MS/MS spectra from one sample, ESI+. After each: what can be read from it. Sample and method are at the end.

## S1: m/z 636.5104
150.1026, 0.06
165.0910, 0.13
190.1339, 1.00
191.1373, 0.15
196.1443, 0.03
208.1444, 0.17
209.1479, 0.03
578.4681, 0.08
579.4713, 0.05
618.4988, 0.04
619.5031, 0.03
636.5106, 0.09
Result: Fragments with one fitting formula: 150.1026 C8H12N3+. It comes off at 7.4 min.

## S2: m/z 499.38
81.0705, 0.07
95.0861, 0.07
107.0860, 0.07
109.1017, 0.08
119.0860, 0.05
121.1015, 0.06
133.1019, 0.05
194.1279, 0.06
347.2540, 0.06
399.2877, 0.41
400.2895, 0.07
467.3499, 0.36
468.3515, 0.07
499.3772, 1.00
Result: Fragments with one fitting formula: 133.1019 C10H13+, 121.1015 C9H13+, 119.0860 C9H11+, 109.1017 C8H13+, 107.0860 C8H11+, 95.0861 C7H11+, 81.0705 C6H9+. It comes off at 7.4 min.

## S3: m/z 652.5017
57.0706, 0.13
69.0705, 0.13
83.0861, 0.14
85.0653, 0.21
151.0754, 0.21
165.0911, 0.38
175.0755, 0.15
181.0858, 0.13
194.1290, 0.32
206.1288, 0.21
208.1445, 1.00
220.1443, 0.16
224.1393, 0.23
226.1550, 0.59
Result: Fragments with one fitting formula: 85.0653 C5H9O+, 83.0861 C6H11+, 69.0705 C5H9+. It comes off at 7.4 min.

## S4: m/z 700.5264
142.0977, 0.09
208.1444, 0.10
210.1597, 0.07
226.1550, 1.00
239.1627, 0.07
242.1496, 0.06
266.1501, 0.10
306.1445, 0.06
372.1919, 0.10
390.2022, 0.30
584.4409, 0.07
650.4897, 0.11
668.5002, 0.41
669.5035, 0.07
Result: Fragments with one fitting formula: 142.0977 C6H12N3O+. It comes off at 7.4 min.

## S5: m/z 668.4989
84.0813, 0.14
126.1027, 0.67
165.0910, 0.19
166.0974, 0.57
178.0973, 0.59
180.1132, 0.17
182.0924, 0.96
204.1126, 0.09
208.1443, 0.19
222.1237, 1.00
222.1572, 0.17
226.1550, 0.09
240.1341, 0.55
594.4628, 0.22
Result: Fragments with one fitting formula: 166.0974 C8H12N3O+, 126.1027 C6H12N3+, 84.0813 C5H10N+. It comes off at 7.4 min.

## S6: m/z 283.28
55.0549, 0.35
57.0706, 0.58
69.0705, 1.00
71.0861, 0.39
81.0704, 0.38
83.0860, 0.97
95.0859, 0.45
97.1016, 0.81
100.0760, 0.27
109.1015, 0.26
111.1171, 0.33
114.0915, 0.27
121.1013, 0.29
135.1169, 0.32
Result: Fragments with one fitting formula: 83.0860 C6H11+, 81.0704 C6H9+, 71.0861 C5H11+, 69.0705 C5H9+. It comes off at 7.4 min.

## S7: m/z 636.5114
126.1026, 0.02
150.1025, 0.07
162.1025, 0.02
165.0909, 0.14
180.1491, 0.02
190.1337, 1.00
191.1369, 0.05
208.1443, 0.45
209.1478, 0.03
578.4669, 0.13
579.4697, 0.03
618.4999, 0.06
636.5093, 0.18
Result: Fragments with one fitting formula: 150.1025 C8H12N3+. It comes off at 7.5 min.

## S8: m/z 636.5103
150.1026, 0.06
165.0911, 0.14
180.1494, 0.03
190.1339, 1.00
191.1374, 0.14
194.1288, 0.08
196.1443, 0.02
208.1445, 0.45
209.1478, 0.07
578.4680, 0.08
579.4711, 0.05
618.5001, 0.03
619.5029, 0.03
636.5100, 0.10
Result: Fragments with one fitting formula: 150.1026 C8H12N3+. It comes off at 7.5 min.

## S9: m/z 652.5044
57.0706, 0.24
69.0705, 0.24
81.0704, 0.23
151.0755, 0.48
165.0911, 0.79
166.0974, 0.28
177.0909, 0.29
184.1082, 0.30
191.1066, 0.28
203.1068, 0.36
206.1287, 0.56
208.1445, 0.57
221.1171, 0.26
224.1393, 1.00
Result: Fragments with one fitting formula: 81.0704 C6H9+, 69.0705 C5H9+. It comes off at 7.5 min.

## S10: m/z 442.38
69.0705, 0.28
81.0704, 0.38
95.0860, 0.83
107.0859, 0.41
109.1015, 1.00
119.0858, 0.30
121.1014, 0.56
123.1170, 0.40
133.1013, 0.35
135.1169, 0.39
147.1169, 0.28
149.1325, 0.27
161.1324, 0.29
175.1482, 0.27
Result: Fragments with one fitting formula: 161.1324 C12H17+, 149.1325 C11H17+, 147.1169 C11H15+, 135.1169 C10H15+, 133.1013 C10H13+, 123.1170 C9H15+, 121.1014 C9H13+, 119.0858 C9H11+, 109.1015 C8H13+, 107.0859 C8H11+, 95.0860 C7H11+, 81.0704 C6H9+, 69.0705 C5H9+. It comes off at 7.5 min.

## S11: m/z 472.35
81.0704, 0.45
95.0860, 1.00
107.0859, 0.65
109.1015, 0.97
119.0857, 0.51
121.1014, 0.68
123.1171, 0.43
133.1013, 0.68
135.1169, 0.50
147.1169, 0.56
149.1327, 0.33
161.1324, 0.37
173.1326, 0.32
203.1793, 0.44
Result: C30H47O4+; most likely C30H46O4 as [M+H]+. No structure assigned. What was isolated is the M+1 isotope of that ion. It comes off at 7.5 min.

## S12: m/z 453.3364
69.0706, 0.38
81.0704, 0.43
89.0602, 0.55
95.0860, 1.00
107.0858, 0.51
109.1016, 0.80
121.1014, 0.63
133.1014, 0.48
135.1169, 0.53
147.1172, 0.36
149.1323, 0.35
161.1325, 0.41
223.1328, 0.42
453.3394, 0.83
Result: Fragments with one fitting formula: 161.1325 C12H17+, 149.1323 C11H17+, 147.1172 C11H15+, 135.1169 C10H15+, 133.1014 C10H13+, 121.1014 C9H13+, 109.1016 C8H13+, 107.0858 C8H11+, 95.0860 C7H11+, 89.0602 C4H9O2+, 81.0704 C6H9+, 69.0706 C5H9+. It comes off at 7.5 min.

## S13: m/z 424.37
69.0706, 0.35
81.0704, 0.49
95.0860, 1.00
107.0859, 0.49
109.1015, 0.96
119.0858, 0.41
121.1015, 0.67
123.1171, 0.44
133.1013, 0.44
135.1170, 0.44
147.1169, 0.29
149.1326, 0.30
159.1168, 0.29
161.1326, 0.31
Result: Fragments with one fitting formula: 161.1326 C12H17+, 159.1168 C12H15+, 149.1326 C11H17+, 147.1169 C11H15+, 135.1170 C10H15+, 133.1013 C10H13+, 123.1171 C9H15+, 121.1015 C9H13+, 119.0858 C9H11+, 109.1015 C8H13+, 107.0859 C8H11+, 95.0860 C7H11+, 81.0704 C6H9+, 69.0706 C5H9+. It comes off at 7.5 min.

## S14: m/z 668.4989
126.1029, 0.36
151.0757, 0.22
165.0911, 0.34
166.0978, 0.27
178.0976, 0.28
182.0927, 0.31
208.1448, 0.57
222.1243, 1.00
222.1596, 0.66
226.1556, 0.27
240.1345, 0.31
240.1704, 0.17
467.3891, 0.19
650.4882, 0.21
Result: Fragments with one fitting formula: 166.0978 C8H12N3O+, 151.0757 C9H11O2+, 126.1029 C6H12N3+. It comes off at 7.5 min.

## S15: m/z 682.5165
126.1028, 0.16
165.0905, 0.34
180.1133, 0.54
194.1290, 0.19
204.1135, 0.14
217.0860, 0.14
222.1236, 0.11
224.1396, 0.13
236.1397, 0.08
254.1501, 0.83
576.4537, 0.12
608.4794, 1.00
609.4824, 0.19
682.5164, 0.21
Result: Fragments with one fitting formula: 126.1028 C6H12N3+. It comes off at 7.5 min.

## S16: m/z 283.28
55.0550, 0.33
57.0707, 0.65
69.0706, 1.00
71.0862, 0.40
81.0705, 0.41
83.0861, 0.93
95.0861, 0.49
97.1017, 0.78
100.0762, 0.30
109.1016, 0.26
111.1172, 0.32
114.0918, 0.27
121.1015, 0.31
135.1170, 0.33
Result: Fragments with one fitting formula: 83.0861 C6H11+, 81.0705 C6H9+, 71.0862 C5H11+. It comes off at 7.5 min.

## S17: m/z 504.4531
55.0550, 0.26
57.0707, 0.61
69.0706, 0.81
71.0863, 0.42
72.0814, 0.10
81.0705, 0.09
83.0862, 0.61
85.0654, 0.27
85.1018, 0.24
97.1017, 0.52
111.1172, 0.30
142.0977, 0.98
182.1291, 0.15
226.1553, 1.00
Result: Fragments with one fitting formula: 142.0977 C6H12N3O+, 111.1172 C8H15+, 97.1017 C7H13+, 85.1018 C6H13+, 85.0654 C5H9O+, 83.0862 C6H11+, 81.0705 C6H9+, 72.0814 C4H10N+. It comes off at 7.5 min.

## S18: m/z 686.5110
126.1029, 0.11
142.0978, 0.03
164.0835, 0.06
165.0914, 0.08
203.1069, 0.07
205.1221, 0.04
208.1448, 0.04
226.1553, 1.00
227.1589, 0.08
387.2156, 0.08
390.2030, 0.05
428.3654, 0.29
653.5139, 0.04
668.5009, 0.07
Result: Fragments with one fitting formula: 165.0914 C10H13O2+, 126.1029 C6H12N3+. It comes off at 7.5 min.

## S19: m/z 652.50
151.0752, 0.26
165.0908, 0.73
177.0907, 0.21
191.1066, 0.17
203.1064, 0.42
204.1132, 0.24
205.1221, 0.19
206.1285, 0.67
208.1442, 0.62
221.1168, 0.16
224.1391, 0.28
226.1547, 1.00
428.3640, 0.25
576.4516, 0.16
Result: Unassigned. It comes off at 7.5 min.

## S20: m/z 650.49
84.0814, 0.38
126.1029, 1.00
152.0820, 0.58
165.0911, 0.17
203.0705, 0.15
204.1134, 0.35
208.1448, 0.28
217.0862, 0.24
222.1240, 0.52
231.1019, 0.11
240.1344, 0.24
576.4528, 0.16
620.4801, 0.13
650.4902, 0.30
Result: Fragments with one fitting formula: 152.0820 C7H10N3O+, 126.1029 C6H12N3+, 84.0814 C5H10N+. It comes off at 7.6 min.

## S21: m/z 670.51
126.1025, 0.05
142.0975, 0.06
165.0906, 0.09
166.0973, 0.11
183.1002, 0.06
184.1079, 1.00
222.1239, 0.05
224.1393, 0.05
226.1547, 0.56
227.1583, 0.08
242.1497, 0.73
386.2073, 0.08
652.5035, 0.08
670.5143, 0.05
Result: Fragments with one fitting formula: 166.0973 C8H12N3O+, 142.0975 C6H12N3O+, 126.1025 C6H12N3+. It comes off at 7.6 min.

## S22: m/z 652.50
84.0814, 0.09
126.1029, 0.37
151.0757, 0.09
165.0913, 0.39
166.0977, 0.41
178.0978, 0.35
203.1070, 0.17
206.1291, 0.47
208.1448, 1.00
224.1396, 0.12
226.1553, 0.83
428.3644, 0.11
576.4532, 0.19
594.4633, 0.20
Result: Fragments with one fitting formula: 166.0977 C8H12N3O+, 126.1029 C6H12N3+, 84.0814 C5H10N+. It comes off at 7.6 min.

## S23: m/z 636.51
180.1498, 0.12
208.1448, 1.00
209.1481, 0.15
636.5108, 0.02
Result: Not annotated. It comes off at 7.6 min.

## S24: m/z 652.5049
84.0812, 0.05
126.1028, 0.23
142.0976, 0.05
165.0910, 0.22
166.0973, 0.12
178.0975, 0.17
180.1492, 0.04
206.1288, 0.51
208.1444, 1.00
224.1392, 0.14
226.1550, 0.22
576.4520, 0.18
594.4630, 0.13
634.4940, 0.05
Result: Fragments with one fitting formula: 166.0973 C8H12N3O+, 126.1028 C6H12N3+. It comes off at 7.6 min.

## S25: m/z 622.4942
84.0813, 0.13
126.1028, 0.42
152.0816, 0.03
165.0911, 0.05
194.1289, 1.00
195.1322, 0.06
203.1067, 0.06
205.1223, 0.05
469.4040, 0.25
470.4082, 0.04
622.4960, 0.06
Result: Fragments with one fitting formula: 126.1028 C6H12N3+, 84.0813 C5H10N+. It comes off at 7.6 min.

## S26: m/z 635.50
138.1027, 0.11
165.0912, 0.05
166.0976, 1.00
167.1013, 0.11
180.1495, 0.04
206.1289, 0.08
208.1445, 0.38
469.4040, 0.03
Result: Fragments with one fitting formula: 166.0976 C8H12N3O+, 138.1027 C7H12N3+. It comes off at 7.6 min.

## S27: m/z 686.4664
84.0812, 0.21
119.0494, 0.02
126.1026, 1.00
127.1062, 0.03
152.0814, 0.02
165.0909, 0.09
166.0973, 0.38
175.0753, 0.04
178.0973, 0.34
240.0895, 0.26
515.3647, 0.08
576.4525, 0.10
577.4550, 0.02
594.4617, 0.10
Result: Fragments with one fitting formula: 166.0973 C8H12N3O+, 126.1026 C6H12N3+, 84.0812 C5H10N+. It comes off at 7.7 min.

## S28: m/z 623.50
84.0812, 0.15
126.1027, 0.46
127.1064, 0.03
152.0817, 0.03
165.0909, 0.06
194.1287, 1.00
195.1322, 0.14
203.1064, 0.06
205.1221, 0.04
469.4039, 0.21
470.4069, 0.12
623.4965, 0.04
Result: Fragments with one fitting formula: 126.1027 C6H12N3+, 84.0812 C5H10N+. It comes off at 7.7 min.

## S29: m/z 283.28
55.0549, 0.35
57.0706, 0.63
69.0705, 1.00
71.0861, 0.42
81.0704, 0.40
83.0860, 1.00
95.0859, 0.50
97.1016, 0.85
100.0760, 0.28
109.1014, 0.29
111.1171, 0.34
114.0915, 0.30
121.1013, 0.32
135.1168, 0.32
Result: Fragments with one fitting formula: 83.0860 C6H11+, 81.0704 C6H9+, 71.0861 C5H11+, 69.0705 C5H9+. It comes off at 7.7 min.

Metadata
Species: Euphorbiaceae
MS platform: Q-Exactive Plus
Preparation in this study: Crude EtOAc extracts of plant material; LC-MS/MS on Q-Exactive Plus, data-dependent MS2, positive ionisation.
Method: Q-Exactive Plus, ddMS2, positive mode
Material: plant crude extract
Setting: New Caledonia
Extract: ethyl acetate
Title: New Caledonian Euphorbiaceae part2
Repository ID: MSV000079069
